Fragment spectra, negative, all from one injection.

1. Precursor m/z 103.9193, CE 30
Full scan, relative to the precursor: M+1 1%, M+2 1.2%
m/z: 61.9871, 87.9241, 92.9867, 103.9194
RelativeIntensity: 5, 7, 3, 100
Reads as inorganic or metal-containing ion. (p = 0.80). It comes off at 6.5 min.

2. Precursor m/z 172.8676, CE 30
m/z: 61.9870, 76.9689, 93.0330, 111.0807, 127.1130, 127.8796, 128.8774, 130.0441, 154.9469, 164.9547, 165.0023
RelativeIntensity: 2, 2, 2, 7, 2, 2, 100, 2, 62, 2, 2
Reads as inorganic or metal-containing ion. A better scan would help confirm this. (p = 0.78) The spectrum may be mixed. It comes off at 6.5 min.

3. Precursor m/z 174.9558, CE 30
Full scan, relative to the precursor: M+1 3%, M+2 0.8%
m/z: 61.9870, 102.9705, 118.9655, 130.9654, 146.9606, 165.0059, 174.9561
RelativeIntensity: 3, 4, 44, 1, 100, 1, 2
Reads as inorganic or metal-containing ion. (p = 0.80). It comes off at 6.5 min.

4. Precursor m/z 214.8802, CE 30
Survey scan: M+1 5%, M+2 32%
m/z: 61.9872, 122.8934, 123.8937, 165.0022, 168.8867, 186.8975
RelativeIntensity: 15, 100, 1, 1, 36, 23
Reads as inorganic or metal-containing ion. (p = 0.80). It comes off at 6.5 min.

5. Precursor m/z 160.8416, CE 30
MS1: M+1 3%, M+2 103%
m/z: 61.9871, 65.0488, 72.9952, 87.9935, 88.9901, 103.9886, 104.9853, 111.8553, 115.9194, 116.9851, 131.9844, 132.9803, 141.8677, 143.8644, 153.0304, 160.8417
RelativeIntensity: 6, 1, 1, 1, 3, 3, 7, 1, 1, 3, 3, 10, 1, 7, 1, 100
Reads as inorganic or metal-containing ion. (p = 0.80). It comes off at 6.5 min.

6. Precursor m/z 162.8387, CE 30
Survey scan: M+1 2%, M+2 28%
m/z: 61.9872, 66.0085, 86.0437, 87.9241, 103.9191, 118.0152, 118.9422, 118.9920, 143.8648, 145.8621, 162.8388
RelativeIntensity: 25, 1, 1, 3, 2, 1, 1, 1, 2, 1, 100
Reads as inorganic or metal-containing ion. (p = 0.80). It comes off at 6.5 min.

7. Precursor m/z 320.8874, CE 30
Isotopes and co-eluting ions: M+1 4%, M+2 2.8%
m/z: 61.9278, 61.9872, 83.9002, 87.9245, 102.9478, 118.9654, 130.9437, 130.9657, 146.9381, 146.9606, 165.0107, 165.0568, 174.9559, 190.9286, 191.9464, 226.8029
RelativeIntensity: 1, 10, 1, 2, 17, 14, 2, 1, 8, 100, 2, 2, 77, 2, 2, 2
Reads as inorganic or metal-containing ion. (p = 0.80). It comes off at 6.5 min.

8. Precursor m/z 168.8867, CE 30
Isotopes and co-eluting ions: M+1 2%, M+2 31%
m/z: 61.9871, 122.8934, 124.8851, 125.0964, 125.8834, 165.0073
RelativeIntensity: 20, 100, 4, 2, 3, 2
Reads as inorganic or metal-containing ion. (p = 0.80). It comes off at 6.5 min.

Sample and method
Organism: Homo sapiens
Acquired on: Thermo Q Exactive Orbitrap
Run details: strain: 5637 bladder cancer cell line; material: cultured cells; method: negative mode, reversed phase; time: 24 h; treatment: Hypoxia plus glucose restriction; sample source: T24 cells
Project: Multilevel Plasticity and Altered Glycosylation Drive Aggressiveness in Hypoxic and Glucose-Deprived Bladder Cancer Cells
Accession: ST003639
